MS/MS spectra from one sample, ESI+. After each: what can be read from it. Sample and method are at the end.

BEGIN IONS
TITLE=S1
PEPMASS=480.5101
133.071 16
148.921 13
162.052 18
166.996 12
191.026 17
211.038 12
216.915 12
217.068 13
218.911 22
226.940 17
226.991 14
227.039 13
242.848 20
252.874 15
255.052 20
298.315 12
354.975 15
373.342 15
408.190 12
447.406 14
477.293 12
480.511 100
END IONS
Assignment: Ion formula probably C32H66NO+. This scan alone may not settle the call. Some main peaks are unassigned, so the spectrum may be mixed. tR 652 s.

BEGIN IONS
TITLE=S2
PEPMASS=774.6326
120.954 5
146.969 6
163.996 5
184.061 100 C8H10NO4+
185.069 12 C8H11NO4+•
186.067 6
187.062 6
195.109 6
204.076 5
261.046 7
265.274 6
302.042 6
307.291 6
337.261 6
338.109 5
359.254 6
435.971 6
502.289 6
527.754 6
560.653 5
711.507 5
772.616 13
END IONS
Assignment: A weak lead: PC O-36:1, C44H88NO7P, [M+H]+. This scan alone may not settle the call. tR 564 s.

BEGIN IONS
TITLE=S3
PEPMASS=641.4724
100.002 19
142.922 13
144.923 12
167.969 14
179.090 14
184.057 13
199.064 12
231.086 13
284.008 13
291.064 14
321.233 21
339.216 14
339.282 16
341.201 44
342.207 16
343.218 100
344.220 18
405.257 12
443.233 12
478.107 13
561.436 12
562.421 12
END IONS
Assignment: Ion formula probably C40H65O6+. This ion alone may not settle the call. Some main peaks are unassigned, so the spectrum may be mixed. tR 430 s.

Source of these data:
Organism: Homo sapiens
Acquired on: maXis
Run details: material: sputum; method: C18 reversed-phase, positive ESI, maXis qTOF
Data set: Cross Sectional CF Sputum Samples
